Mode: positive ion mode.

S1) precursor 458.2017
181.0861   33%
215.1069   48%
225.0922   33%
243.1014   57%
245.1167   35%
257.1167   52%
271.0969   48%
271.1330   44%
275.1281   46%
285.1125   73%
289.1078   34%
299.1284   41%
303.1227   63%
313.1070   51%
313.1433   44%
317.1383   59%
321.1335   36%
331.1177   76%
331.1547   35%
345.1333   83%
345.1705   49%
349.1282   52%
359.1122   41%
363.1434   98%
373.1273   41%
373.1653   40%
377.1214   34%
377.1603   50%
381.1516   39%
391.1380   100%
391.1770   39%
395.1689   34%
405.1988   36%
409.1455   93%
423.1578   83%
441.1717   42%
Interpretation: C21H32NO10+; most likely C21H28O10 as [M+NH4]+. No structure assigned. Elutes at 400 s.

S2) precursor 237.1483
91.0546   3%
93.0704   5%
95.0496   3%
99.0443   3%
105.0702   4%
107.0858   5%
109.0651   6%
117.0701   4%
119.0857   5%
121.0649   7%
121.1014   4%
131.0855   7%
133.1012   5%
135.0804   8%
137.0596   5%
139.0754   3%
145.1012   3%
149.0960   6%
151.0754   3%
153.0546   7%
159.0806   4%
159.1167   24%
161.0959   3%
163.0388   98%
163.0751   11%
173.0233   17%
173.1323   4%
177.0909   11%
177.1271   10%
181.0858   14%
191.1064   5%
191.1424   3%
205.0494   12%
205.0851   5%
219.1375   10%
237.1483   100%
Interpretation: Composition C14H21O3+; not identified further. Elutes at 400 s.

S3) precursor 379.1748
93.0702   33% C7H9+
95.0496   28% C6H7O+
107.0858   35% C8H11+
109.0651   30% C7H9O+
119.0857   32% C9H11+
133.1011   29% C10H13+
145.1010   31% C11H13+
157.1013   44% C12H13+
159.0799   32% C11H11O+
171.1168   34% C13H15+
187.1117   31% C13H15O+ (loss of C7H12O6)
197.1323   28% C15H17+ (loss of C5H10O7)
199.1120   41% C14H15O+ (loss of C6H12O6)
213.0914   36% C14H13O2+ (loss of C6H14O5)
213.1274   42% C15H17O+ (loss of C5H10O6)
215.1069   28% C14H15O2+ (loss of C6H12O5)
227.1066   38% C15H15O2+ (loss of C5H12O5)
241.1223   57% C16H17O2+ (loss of C4H10O5)
245.1171   35% C15H17O3+ (loss of C5H10O4)
255.1381   51% C17H19O2+ (loss of C3H8O5)
259.1334   34% C16H19O3+ (loss of C4H8O4)
269.1174   36% C17H17O3+ (loss of C3H10O4)
273.1126   39% C16H17O4+ (loss of C4H10O3)
273.1487   39% C17H21O3+ (loss of C3H6O4)
283.1328   56% C18H19O3+ (loss of C2H8O4)
287.1285   39% C17H19O4+ (loss of C3H8O3)
301.1434   68% C18H21O4+ (loss of C2H6O3)
315.1595   46% C19H23O4+ (loss of CH2O2 + H2O)
319.1543   36% C18H23O5+ (loss of C2H4O2)
329.1388   47% C19H21O5+ (loss of CH6O2)
333.1704   29% C19H25O5+ (loss of CH2O2)
343.1535   29%
347.1519   41%
361.1640   59%
362.1646   32%
379.1757   100% precursor
Interpretation: C20H27O7+; most likely C20H26O7 as [M+H]+. No structure assigned. Elutes at 406 s.

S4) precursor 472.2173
109.0650   29% C7H9O+
157.1009   24% C12H13+
177.0909   29% C11H13O2+
183.1163   31% C14H15+
201.0905   22% C13H13O2+
215.1071   27% C14H15O2+
229.1222   29% C15H17O2+
239.1078   25% C16H15O2+
243.1018   24% C15H15O3+
243.1378   39% C16H19O2+
257.1173   40% C16H17O3+
271.0982   23%
271.1343   35%
285.1133   34%
299.1292   47%
303.1243   31%
313.1083   22%
313.1443   30% C19H21O4+ (loss of C3H13NO6)
317.1399   52%
327.1239   48% C19H19O5+ (loss of C3H15NO5)
331.1187   25%
331.1559   32%
341.1400   26% C20H21O5+ (loss of C2H13NO5)
345.1350   62% C19H21O6+ (loss of C3H13NO4)
359.1507   52% C20H23O6+ (loss of C2H11NO4)
363.1448   28% C19H23O7+ (loss of C3H11NO3)
373.1290   35% C20H21O7+ (loss of C2H13NO3)
377.1613   55% C20H25O7+ (loss of C2H9NO3)
387.1412   33%
391.1330   30%
391.1817   27%
395.1726   21%
405.1534   100%
419.1642   26%
423.1667   65% C21H27O9+ (loss of CH7NO)
437.1811   64% C22H29O9+ (loss of H2O + NH3)
Interpretation: C22H34NO10+; most likely C22H30O10 as [M+NH4]+. No structure assigned. Elutes at 406 s.

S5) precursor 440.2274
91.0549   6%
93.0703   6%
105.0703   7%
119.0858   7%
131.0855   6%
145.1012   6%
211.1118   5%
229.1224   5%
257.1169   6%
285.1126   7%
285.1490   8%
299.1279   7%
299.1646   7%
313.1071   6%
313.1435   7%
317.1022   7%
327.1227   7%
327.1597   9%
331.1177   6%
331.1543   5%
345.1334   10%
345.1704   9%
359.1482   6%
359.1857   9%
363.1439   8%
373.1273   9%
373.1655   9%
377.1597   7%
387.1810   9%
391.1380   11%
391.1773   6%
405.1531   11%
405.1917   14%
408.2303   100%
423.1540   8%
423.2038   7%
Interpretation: C22H34NO8+; most likely C22H30O8 as [M+NH4]+. No structure assigned. Some main peaks are unassigned, so the spectrum may be mixed. Elutes at 407 s.

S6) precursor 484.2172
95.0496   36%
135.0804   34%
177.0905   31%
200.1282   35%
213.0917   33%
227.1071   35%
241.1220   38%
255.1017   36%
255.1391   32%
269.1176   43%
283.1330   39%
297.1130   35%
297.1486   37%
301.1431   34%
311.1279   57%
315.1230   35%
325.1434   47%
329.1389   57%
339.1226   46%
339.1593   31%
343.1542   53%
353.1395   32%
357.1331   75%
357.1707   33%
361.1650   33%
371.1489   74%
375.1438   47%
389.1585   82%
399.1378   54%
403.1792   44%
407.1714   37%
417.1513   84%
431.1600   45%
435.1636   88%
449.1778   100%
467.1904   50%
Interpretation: Composition C23H34NO10+; not identified further. Elutes at 410 s.

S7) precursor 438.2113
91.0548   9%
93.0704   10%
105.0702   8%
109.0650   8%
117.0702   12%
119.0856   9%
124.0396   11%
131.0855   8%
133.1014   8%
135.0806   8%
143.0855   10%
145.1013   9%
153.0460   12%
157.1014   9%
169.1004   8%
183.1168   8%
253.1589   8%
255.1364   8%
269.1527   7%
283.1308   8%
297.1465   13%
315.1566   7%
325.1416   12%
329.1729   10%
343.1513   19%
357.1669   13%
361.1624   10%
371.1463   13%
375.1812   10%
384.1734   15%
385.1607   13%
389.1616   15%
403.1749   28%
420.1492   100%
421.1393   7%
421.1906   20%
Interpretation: Composition C22H32NO8+; not identified further. This scan alone may not settle the call. Elutes at 410 s.

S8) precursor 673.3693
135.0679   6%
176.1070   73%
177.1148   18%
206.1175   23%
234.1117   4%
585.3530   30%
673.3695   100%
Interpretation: Ranked ion formulas (unconfirmed): C36H53N2O10+, score 0.20. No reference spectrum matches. Elutes at 413 s.

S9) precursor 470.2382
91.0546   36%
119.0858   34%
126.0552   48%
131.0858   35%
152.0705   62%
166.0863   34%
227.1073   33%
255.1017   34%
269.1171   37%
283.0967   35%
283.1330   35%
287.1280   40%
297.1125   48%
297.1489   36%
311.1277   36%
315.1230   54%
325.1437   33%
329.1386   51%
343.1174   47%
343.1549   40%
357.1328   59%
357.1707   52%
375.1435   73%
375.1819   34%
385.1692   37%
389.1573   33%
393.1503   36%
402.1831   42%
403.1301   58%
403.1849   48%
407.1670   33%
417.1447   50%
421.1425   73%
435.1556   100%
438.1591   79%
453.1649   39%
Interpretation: Composition C23H36NO9+; not identified further. This scan alone may not settle the call. Some main peaks are unassigned, so the spectrum may be mixed. Elutes at 413 s.

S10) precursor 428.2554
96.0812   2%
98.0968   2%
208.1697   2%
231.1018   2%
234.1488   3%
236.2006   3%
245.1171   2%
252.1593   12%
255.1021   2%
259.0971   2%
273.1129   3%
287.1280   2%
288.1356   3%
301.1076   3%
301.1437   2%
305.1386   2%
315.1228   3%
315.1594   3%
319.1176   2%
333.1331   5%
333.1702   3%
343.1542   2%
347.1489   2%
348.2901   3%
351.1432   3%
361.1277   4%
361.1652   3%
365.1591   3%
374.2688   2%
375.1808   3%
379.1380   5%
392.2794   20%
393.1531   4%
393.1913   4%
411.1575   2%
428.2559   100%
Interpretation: Neutral losses: HCl to 392.2794, HPO3 to 348.2901. By mass alone: 98.0968 C6H12N+, 96.0812 C6H10N+. Formula: undetermined. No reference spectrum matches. Elutes at 414 s.

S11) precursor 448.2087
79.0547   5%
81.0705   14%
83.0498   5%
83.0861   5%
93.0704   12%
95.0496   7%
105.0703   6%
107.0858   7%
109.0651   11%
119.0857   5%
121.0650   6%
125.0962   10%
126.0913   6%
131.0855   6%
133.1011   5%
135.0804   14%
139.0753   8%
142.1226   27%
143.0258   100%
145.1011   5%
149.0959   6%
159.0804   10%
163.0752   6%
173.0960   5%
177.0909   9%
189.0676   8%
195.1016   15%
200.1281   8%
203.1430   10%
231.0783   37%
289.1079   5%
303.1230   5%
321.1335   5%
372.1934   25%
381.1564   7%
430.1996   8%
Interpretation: Ranked ion formulas (unconfirmed): C20H35NO8P+, score 0.83. Top candidate: [M+H]+ of C20H34NO8P. If C20H35NO8P+: fragment formulas: 430.1996 C20H33NO7P+, 372.1934 C18H31NO5P+, 303.1230 C17H19O5+, 231.0783 C10H16O4P+, 203.1430 C14H19O+, 200.1281 C10H18NO3+, 195.1016 C11H15O3+, 189.0676 C8H14O3P+, 177.0909 C11H13O2+, 173.0960 C12H13O+, 163.0752 C10H11O2+, 159.0804 C11H11O+, 149.0959 C10H13O+, 145.1011 C11H13+, 142.1226 C8H16NO+, 139.0753 C8H11O2+, 135.0804 C9H11O+, 133.1011 C10H13+, 131.0855 C10H11+, 126.0913 C7H12NO+, 125.0962 C8H13O+, 121.0650 C8H9O+, 119.0857 C9H11+, 109.0651 C7H9O+, 107.0858 C8H11+, 105.0703 C8H9+, 95.0496 C6H7O+, 93.0704 C7H9+, 83.0861 C6H11+, 83.0498 C5H7O+, 81.0705 C6H9+, 79.0547 C6H7+. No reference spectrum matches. Elutes at 417 s.

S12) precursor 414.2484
83.0497   39% C5H7O+
93.0703   15% C7H9+
95.0495   36% C6H7O+
95.0859   31% C7H11+
97.0652   21% C6H9O+
107.0858   18% C8H11+
109.0650   30% C7H9O+
121.1013   17% C9H13+
123.0805   24% C8H11O+
125.0598   44% C7H9O2+
133.1012   14% C10H13+
137.0960   24% C9H13O+
139.1116   24% C9H15O+
140.1068   18% C8H14NO+
143.0702   44% C7H11O3+
161.0960   14% C11H13O+
163.1116   13% C11H15O+
165.0909   63% C10H13O2+
179.1066   16% C11H15O2+
179.1428   11% C12H19O+
183.1015   100% C10H15O3+
189.0910   12% C12H13O2+
201.1115   34%
203.1066   14% C13H15O2+
207.1013   23% C12H15O3+
214.1431   28%
285.1843   17%
287.1285   12%
301.1441   15% C18H21O4+ (loss of C3H15NO3)
303.1949   15%
319.1551   17% C18H23O5+ (loss of C3H13NO2)
333.1711   10% C19H25O5+ (loss of C2H11NO2)
347.1505   20%
365.1611   20%
378.2285   10% C21H32NO5+ (loss of 2 H2O)
379.1769   23%
Interpretation: C21H36NO7+; most likely C21H35NO7 as [M+H]+. No structure assigned. Elutes at 418 s.

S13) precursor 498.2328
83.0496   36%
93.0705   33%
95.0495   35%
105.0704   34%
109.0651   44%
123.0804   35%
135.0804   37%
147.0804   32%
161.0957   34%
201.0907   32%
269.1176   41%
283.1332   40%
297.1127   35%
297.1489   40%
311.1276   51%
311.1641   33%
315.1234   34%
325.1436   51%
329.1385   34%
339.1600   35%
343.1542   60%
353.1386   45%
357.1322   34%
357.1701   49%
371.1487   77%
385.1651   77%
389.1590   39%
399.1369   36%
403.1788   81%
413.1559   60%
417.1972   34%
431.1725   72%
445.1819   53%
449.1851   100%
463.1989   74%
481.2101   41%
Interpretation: C24H36NO10+; most likely C24H32O10 as [M+NH4]+. No structure assigned. Elutes at 419 s.

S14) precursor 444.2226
95.0496   32% C6H7O+
173.0958   37% C12H13O+
215.1067   41% C14H15O2+
219.1012   34% C13H15O3+
229.1228   40% C15H17O2+
243.1016   46% C15H15O3+
257.1177   51%
261.1119   42%
271.1330   52%
275.1279   37%
285.1121   39%
289.1073   46%
289.1435   42%
299.1280   54% C18H19O4+ (loss of C3H15NO5)
303.1229   46%
303.1593   40% C18H23O4+ (loss of C3H11NO5)
317.1016   37%
317.1385   64% C18H21O5+ (loss of C3H13NO4)
321.1331   38%
327.1595   100% C20H23O4+ (loss of CH11NO5)
331.1542   69% C19H23O5+ (loss of C2H11NO4)
335.1120   38%
335.1489   45% C18H23O6+ (loss of C3H11NO3)
345.1328   50%
345.1702   60% C20H25O5+ (loss of CH9NO4)
349.1273   49%
349.1653   64% C19H25O6+ (loss of C2H9NO3)
359.1487   44% C20H23O6+ (loss of CH11NO3)
363.1436   46%
377.1212   35%
377.1597   82% C20H25O7+ (loss of CH9NO2)
391.1757   44% C21H27O7+ (loss of 2 H2O + NH3)
395.1320   48%
395.1707   68% C20H27O8+ (loss of CH7NO)
409.1461   33%
409.1897   67%
Interpretation: C21H34NO9+; most likely C21H30O9 as [M+NH4]+. No structure assigned. Elutes at 420 s.

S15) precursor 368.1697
139.0390   3%
220.0967   7% C12H14NO3+ (loss of C6H12O4)
260.2007   2%
262.1072   100% C14H16NO4+ (loss of C4H10O3)
273.1118   3%
273.1478   3%
276.1237   2%
287.1636   13%
291.1224   2%
294.1333   21% C15H20NO5+ (loss of C3H6O2)
304.1179   7% C16H18NO5+ (loss of C2H8O2)
305.1375   2%
305.1744   3%
315.1588   4%
319.1175   3%
319.1541   3%
333.1326   3%
333.1693   11%
336.1443   7% C17H22NO6+ (loss of CH4O)
351.1425   4%
351.1802   5%
368.1707   8% precursor
Interpretation: Best ion formula, uncertain: C18H26NO7+. Elutes at 420 s.

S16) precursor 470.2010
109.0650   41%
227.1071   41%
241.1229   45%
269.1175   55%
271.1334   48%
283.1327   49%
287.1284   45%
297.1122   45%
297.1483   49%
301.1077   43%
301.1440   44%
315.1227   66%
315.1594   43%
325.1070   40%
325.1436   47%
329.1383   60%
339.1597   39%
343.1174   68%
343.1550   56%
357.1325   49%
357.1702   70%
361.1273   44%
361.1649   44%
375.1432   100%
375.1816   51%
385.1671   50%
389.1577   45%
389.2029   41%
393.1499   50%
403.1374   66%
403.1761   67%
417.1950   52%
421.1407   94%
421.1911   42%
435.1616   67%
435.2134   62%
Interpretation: C22H32NO10+; most likely C22H28O10 as [M+NH4]+. No structure assigned. Elutes at 420 s.

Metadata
Source given for the study: environmental samples
Mass spectrometer: Q Exactive
This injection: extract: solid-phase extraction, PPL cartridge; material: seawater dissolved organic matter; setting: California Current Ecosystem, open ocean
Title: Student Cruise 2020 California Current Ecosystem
Keywords: DOM, Ocean, CCE
